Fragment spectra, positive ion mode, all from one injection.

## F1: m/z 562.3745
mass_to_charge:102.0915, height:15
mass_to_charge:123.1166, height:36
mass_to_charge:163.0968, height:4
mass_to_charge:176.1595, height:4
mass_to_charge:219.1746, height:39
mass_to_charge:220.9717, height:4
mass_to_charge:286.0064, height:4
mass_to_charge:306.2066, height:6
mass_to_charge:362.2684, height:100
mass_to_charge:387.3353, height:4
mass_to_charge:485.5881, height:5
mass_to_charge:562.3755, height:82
Best ion formula, uncertain: C32H52NO7+. (p = 0.61). tR 4.7 min.
Chance of each structure for C32H51NO7 [M+H]+: CC(C)(C)c1cc(CCC(=O)OCCN2C(C)(C)CC(OC(=O)CCC(=O)O)CC2(C)C)cc(C(C)(C)C)c1O (in silico), p=19% | something else, p=81%
Peak assignments: 562.3755 C32H52NO7+ (precursor) | 362.2684 C22H36NO3+ | 306.2066 C18H28NO3+ | 219.1746 C15H23O+ | 123.1166 C9H15+ | 102.0915 C5H12NO+

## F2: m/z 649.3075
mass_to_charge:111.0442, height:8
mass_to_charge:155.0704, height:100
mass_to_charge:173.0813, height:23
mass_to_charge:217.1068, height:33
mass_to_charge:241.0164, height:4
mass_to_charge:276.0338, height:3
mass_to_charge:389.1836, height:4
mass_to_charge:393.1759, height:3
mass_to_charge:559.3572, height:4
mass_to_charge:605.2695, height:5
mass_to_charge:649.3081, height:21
Best ion formula, uncertain: C30H49O15+. (p = 0.66). tR 4.5 min.
Chance of each structure for C30H48O15 [M+H]+: O=C1CCCCC(=O)OCCOCCOC(=O)CCCCC(=O)OCCOCCOC(=O)CCCCC(=O)OCCOCCO1 (in silico), p=22% | something else, p=78%
Peak assignments: 649.3081 C30H49O15+ (precursor) | 217.1068 C10H17O5+ | 173.0813 C8H13O4+ | 155.0704 C8H11O3+ | 111.0442 C6H7O2+

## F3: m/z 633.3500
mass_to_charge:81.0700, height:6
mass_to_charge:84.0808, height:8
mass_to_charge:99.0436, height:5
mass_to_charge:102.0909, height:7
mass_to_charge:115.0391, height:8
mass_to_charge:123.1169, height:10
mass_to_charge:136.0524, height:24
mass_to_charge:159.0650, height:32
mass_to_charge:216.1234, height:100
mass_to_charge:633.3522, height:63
Low-mass fragments fit 123.1169 C9H15+, 115.0391 C5H7O3+, 84.0808 C5H10N+, 81.0700 C6H9+. tR 4.7 min.

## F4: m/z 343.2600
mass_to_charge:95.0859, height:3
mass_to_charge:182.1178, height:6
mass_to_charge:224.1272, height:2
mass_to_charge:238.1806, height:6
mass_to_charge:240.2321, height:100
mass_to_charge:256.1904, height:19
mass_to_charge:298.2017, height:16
Formula candidates: C18H35N2O4+ 0.68. The first would be C18H34N2O4 as [M+H]+. Assuming C18H35N2O4+: main product ions: 298.2017 C16H28NO4+, 256.1904 C14H26NO3+, 240.2321 C15H30NO+, 238.1806 C14H24NO2+, 182.1178 C10H16NO2+. Losses from the precursor: C2H7N to 298.2017. tR 4.2 min.

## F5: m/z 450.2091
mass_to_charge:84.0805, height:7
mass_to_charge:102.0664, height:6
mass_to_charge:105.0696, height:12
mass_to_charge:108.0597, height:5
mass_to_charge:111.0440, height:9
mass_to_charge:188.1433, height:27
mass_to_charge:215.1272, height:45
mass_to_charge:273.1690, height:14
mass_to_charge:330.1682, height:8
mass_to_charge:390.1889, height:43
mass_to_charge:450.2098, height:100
Losses from the precursor: C2H4O2 to 390.1889. Low-mass fragments fit 105.0696 C8H9+, 84.0805 C5H10N+. tR 4.5 min.

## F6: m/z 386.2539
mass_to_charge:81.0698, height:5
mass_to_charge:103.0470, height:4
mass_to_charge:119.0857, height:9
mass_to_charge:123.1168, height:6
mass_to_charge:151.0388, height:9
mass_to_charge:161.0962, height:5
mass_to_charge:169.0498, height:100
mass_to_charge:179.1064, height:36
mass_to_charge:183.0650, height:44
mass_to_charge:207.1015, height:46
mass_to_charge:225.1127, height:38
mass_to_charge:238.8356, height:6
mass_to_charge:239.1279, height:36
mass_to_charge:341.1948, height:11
Ion C20H36NO6+, likely [M+NH4]+ of C20H32O6; structure open. (p = 0.87). tR 4.4 min.
Peak assignments: 341.1948 C18H29O6+ | 239.1279 C13H19O4+ | 225.1127 C12H17O4+ | 207.1015 C12H15O3+ | 183.0650 C9H11O4+ | 179.1064 C11H15O2+ | 169.0498 C8H9O4+ | 161.0962 C11H13O+ | 151.0388 C8H7O3+ | 123.1168 C9H15+ | 119.0857 C9H11+ | 81.0698 C6H9+

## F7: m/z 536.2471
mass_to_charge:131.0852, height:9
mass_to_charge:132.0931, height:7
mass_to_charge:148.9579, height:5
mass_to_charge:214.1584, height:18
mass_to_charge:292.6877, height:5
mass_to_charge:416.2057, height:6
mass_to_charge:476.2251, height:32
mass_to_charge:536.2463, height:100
Losses from the precursor: C2H4O2 to 476.2251. Low-mass fragments fit 131.0852 C10H11+. tR 4.7 min.

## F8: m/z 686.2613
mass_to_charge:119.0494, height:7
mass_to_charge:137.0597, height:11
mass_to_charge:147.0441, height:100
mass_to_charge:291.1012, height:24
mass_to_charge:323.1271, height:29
Ion C38H40NO11+, likely [M+NH4]+ of C38H36O11; structure open. (p = 0.81). tR 4.5 min.
Peak assignments: 323.1271 C20H19O4+ | 291.1012 C19H15O3+ | 147.0441 C9H7O2+ | 137.0597 C8H9O2+ | 119.0494 C8H7O+

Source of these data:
Organism or sample type: Zea mays
Instrument: Q-Exactive
Preparation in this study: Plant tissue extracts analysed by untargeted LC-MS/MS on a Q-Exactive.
Material: root
Treatment: uninoculated control
Time: time point T4
Project: Corn Time Laps II
Repository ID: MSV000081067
